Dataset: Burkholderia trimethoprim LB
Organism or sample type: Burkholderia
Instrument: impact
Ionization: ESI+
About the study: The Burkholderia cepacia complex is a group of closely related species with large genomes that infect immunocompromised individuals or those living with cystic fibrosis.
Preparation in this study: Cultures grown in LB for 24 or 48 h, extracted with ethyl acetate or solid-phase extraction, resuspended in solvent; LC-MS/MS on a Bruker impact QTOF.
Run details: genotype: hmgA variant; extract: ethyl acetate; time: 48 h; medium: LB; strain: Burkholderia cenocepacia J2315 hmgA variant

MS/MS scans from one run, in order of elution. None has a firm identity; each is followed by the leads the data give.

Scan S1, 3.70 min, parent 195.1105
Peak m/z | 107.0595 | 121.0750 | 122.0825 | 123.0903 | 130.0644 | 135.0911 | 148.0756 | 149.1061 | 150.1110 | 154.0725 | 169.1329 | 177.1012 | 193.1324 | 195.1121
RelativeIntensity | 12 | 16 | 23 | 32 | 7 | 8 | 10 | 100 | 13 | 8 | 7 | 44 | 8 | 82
annotation | C6H7N2+ (loss of C4H8O2) | C7H9N2+ (loss of C3H6O2) | - | - | C9H8N+ (loss of CH7NO2) | C8H11N2+ (loss of C2H4O2) | C9H10NO+ (loss of CH5NO) | C9H13N2+ (loss of CH2O2) | - | - | - | C10H13N2O+ (loss of H2O) | - | C10H15N2O2+ precursor
Interpretation: C10H15N2O2+; most likely C10H14N2O2 as [M+H]+. No structure assigned. This scan alone may not settle the call. (p = 0.89).
Structure candidates for C10H14N2O2 [M+H]+, most likely first: 4-(5,6-dimethylpyrazin-2-yl)butanoic acid, Cc1ncc(CCCC(=O)O)nc1C: 0.09; Cc1cnc(C)c(CCCC(=O)O)n1 (in silico): 0.06; Cc1cnc(CCCC(=O)O)c(C)n1 (in silico): 0.03; other: 0.82

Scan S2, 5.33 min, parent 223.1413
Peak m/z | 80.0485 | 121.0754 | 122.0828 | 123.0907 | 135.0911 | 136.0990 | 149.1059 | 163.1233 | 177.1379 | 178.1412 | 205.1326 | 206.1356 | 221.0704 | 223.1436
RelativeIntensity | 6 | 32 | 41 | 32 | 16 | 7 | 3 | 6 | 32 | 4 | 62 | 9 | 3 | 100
annotation | C5H6N+ | C7H9N2+ | C7H10N2+• | C7H11N2+ | C8H11N2+ (loss of C4H8O2) | C8H12N2+• | - | C10H15N2+ (loss of C2H4O2) | C11H17N2+ (loss of CH2O2) | - | C12H17N2O+ (loss of H2O) | - | - | C12H19N2O2+ precursor
Interpretation: Best ion formula, uncertain: C12H19N2O2+. (p = 0.66)

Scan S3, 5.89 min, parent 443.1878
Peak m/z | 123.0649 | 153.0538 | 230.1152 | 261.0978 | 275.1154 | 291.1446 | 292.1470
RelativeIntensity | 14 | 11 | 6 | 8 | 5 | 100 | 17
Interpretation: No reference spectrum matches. No formula scored well. Low-mass fragments fit 153.0538 C8H9O3+, 123.0649 C4H11O4+.

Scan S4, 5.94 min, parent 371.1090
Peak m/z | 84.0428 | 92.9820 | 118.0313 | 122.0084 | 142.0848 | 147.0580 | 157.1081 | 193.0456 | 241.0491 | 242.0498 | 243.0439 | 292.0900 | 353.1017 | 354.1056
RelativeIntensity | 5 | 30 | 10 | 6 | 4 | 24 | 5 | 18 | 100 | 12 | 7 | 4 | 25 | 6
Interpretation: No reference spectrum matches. No formula scored well. Precursor loses H2O to 353.1017. Low-mass fragments fit 157.1081 C6H13N4O+.

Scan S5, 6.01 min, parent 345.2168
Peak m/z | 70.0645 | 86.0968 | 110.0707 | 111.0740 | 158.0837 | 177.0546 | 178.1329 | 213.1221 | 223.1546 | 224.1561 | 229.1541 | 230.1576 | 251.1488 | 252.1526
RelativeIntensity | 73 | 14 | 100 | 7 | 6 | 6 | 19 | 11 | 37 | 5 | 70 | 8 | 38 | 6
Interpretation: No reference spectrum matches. No formula scored well. Low-mass fragments fit 110.0707 C5H8N3+, 86.0968 C5H12N+, 70.0645 C4H8N+.

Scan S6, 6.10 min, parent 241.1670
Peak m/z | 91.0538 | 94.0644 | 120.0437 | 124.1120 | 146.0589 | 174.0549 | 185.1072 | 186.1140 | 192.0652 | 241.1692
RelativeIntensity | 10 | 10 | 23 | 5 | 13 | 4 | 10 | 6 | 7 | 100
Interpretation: Composition C16H21N2+; not identified further. This scan alone may not settle the call.

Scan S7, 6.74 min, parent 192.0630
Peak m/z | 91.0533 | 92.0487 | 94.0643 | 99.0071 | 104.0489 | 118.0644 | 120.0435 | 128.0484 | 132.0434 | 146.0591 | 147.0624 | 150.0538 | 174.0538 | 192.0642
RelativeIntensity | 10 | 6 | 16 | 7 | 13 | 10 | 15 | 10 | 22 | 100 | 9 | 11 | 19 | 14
annotation | C7H7+ | C6H6N+ | C6H8N+ (loss of C4H2O3) | C4H3O3+ (loss of C6H7N) | C7H6N+ (loss of C3H4O3) | C8H8N+ (loss of C2H2O3) | C7H6NO+ (loss of C3H4O2) | C9H6N+ (loss of CH2O2 + H2O) | C8H6NO+ (loss of C2H4O2) | C9H8NO+ (loss of CH2O2) | - | C8H8NO2+ (loss of C2H2O) | C10H8NO2+ (loss of H2O) | C10H10NO3+ precursor
Interpretation: C10H10NO3+; most likely C10H9NO3 as [M+H]+. No structure assigned. (p = 0.85)

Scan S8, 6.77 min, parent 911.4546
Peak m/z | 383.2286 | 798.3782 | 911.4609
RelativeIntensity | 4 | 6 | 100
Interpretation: Tentatively CCC(C)C(NC(=O)C1CCCN1C(=O)CNC(=O)C1CCCN1C(=O)C(Cc1ccccc1)NC(=O)C1CCCN1C(=O)C(Cc1ccc(O)cc1)NC(=O)C(N)C(C)C)C(=O)O or a related isomer (C46H64N8O10, [M+Na]+). Class: Carboxylic acids and derivatives. This ion alone may not settle the call. (p = 0.50)

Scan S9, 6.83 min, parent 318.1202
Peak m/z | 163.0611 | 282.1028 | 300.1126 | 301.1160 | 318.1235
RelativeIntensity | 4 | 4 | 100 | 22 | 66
annotation | - | - | C19H14N3O+ (loss of H2O) | - | C19H16N3O2+ precursor
Interpretation: Best ion formula, uncertain: C19H16N3O2+. (p = 0.50)

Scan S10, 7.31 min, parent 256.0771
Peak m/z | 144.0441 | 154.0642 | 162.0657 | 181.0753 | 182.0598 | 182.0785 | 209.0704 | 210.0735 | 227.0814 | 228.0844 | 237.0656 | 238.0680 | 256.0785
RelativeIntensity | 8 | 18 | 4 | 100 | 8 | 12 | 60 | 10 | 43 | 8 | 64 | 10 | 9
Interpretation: C14H11N2O3+; most likely C14H10N2O3 as [M+H]+. No structure assigned. The selected precursor is its M+1 isotope peak. (p = 0.91)

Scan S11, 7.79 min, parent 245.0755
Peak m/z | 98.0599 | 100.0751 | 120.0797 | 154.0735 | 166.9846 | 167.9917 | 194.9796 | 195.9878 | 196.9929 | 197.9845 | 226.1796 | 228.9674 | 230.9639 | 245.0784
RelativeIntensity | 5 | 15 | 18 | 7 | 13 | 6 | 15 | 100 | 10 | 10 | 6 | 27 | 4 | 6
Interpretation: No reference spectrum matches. No formula scored well. Low-mass fragments fit 100.0751 C5H10NO+, 98.0599 C5H8NO+.

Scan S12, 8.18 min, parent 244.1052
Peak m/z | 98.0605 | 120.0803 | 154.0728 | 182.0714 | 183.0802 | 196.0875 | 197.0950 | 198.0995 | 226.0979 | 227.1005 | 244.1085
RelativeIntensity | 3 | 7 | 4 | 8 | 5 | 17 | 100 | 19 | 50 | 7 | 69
annotation | - | C8H10N+ | - | C11H8N3+ (loss of C2H6O2) | - | - | C12H11N3+• | - | C13H12N3O+ (loss of H2O) | - | C13H14N3O2+ precursor
Interpretation: C13H14N3O2+; most likely C13H13N3O2 as [M+H]+. No structure assigned. (p = 0.79)

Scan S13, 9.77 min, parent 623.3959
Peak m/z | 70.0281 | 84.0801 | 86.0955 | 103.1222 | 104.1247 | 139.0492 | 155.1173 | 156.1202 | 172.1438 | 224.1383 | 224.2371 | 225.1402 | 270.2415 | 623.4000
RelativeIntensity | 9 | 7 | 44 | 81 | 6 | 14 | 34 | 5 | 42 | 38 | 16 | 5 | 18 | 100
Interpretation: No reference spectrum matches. No formula scored well. Low-mass fragments fit 172.1438 C8H18N3O+, 155.1173 C8H15N2O+, 103.1222 C5H15N2+, 84.0801 C5H10N+, 70.0281 C3H4NO+.

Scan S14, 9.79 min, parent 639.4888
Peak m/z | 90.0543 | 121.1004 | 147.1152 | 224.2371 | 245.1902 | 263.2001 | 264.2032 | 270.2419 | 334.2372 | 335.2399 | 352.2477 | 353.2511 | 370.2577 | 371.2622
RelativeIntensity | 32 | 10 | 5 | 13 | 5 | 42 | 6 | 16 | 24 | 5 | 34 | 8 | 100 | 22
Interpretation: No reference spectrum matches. Candidate ion formulas, none certain: C36H67N2O7+ 0.49. Low-mass fragments fit 121.1004 C9H13+, 90.0543 C3H8NO2+.

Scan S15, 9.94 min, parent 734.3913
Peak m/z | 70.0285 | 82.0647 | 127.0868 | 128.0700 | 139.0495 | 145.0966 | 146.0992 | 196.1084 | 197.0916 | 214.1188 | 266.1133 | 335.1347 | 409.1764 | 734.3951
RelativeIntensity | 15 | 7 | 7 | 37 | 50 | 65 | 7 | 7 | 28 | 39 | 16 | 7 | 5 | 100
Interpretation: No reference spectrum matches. No formula scored well. Low-mass fragments fit 145.0966 C6H13N2O2+, 139.0495 C6H7N2O2+, 128.0700 C6H10NO2+, 127.0868 C6H11N2O+, 82.0647 C5H8N+, 70.0285 C3H4NO+.

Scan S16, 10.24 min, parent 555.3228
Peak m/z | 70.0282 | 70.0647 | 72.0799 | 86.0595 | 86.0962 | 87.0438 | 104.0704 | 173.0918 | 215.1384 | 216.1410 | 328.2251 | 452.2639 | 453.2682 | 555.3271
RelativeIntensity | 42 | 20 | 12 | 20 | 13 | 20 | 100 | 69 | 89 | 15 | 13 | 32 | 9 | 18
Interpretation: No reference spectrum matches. No formula scored well. Low-mass fragments fit 173.0918 C7H13N2O3+, 104.0704 C4H10NO2+, 87.0438 C4H7O2+, 86.0962 C5H12N+, 86.0595 C4H8NO+, 70.0647 C4H8N+, 70.0282 C3H4NO+.

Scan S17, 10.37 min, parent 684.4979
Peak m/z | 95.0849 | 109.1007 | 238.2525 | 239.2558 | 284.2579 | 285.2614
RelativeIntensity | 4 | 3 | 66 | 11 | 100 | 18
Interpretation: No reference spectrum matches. Candidate ion formulas, none certain: C38H70NO9+ 0.70. Top candidate: [M+H]+ of C38H69NO9. Under C38H70NO9+: peaks explained: 284.2579 C17H34NO2+, 238.2525 C16H32N+.

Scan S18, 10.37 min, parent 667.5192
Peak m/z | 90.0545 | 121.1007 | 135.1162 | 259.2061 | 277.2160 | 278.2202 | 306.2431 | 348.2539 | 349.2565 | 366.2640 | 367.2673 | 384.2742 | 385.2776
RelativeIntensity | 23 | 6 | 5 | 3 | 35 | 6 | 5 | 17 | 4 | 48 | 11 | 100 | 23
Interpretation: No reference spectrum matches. No formula scored well. Low-mass fragments fit 135.1162 C10H15+, 121.1007 C9H13+, 90.0545 C3H8NO2+.

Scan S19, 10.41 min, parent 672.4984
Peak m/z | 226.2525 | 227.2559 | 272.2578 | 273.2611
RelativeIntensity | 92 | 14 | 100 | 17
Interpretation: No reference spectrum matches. Candidate ion formulas, none certain: C37H70NO9+ 0.37.

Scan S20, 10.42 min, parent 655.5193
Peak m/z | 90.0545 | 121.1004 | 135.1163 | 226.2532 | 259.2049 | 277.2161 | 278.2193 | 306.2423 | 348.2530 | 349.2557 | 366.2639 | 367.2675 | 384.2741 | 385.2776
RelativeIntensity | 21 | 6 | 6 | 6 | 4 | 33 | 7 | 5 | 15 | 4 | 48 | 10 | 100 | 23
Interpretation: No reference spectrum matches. Candidate ion formulas, none certain: C37H71N2O7+ 0.63. Under C37H71N2O7+: peaks explained: 384.2741 C21H38NO5+, 366.2639 C21H36NO4+, 348.2530 C21H34NO3+, 306.2423 C19H32NO2+, 277.2161 C18H29O2+, 226.2532 C15H32N+, 135.1163 C10H15+, 121.1004 C9H13+, 90.0545 C3H8NO2+.

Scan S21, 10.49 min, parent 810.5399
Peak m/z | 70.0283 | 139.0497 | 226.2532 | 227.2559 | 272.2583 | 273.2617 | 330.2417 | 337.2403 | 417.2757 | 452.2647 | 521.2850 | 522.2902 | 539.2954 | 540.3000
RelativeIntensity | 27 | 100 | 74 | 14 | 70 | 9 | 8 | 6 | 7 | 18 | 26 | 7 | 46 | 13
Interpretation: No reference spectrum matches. No formula scored well. Low-mass fragments fit 139.0497 C6H7N2O2+, 70.0283 C3H4NO+.

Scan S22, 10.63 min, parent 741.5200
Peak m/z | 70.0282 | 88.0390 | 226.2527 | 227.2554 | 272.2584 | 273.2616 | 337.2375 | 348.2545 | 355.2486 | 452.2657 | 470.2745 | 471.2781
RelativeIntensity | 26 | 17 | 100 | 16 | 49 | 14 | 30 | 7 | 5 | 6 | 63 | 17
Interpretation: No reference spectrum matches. No formula scored well. Low-mass fragments fit 88.0390 C3H6NO2+, 70.0282 C3H4NO+.

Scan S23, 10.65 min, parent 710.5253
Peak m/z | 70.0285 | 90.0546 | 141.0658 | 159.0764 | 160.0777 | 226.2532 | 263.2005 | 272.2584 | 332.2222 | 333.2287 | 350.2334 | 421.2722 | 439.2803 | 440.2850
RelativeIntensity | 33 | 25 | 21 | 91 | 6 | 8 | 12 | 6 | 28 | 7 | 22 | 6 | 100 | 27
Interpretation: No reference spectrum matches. No formula scored well. Low-mass fragments fit 159.0764 C6H11N2O3+, 141.0658 C6H9N2O2+, 90.0546 C3H8NO2+, 70.0285 C3H4NO+.

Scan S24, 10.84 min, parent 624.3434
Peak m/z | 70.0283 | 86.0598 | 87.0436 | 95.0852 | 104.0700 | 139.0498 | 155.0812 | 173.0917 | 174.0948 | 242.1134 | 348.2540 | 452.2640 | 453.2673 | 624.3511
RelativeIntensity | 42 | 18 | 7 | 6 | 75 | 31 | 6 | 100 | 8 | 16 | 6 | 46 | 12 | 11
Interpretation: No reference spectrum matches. Candidate ion formulas, none certain: C31H50N3O10+ 0.38. Low-mass fragments fit 173.0917 C7H13N2O3+, 155.0812 C7H11N2O2+, 139.0498 C6H7N2O2+, 104.0700 C4H10NO2+, 95.0852 C7H11+, 87.0436 C4H7O2+, 86.0598 C4H8NO+, 70.0283 C3H4NO+.

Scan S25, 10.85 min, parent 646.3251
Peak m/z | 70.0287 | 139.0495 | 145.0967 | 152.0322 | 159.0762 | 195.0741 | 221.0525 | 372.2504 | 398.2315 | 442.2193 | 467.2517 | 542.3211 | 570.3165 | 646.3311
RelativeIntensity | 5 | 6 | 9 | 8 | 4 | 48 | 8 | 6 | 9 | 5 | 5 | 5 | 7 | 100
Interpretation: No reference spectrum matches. No formula scored well. Low-mass fragments fit 159.0762 C6H11N2O3+, 145.0967 C6H13N2O2+, 139.0495 C6H7N2O2+, 70.0287 C3H4NO+.

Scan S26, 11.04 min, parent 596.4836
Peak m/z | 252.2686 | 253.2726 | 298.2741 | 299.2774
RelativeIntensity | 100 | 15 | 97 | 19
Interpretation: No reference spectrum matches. Candidate ion formulas, none certain: C35H66NO6+ 0.77. Under C35H66NO6+: main product ions: 298.2741 C18H36NO2+, 252.2686 C17H34N+.

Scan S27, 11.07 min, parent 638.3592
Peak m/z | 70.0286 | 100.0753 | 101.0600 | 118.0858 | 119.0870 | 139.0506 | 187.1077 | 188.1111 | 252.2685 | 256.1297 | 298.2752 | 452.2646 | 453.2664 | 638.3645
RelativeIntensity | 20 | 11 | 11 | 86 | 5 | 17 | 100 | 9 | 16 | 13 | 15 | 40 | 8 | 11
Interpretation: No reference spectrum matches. No formula scored well. Low-mass fragments fit 118.0858 C5H12NO2+, 101.0600 C5H9O2+, 100.0753 C5H10NO+, 70.0286 C3H4NO+.

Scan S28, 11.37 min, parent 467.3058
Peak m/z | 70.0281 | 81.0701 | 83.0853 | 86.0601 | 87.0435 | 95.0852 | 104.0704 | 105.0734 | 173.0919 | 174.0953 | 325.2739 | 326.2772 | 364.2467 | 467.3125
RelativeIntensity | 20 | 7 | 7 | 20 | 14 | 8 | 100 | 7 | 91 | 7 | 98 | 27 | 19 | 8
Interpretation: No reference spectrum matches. Candidate ion formulas, none certain: C25H43N2O6+ 0.13. Low-mass fragments fit 173.0919 C7H13N2O3+, 104.0704 C4H10NO2+, 95.0852 C7H11+, 87.0435 C4H7O2+, 86.0601 C4H8NO+, 83.0853 C6H11+, 81.0701 C6H9+, 70.0281 C3H4NO+.

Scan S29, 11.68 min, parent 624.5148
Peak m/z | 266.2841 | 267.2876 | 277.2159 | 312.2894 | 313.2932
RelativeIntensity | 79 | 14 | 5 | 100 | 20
annotation | C18H36N+ | - | C18H29O2+ | C19H38NO2+ | -
Interpretation: Best ion formula, uncertain: C37H70NO6+. (p = 0.72)
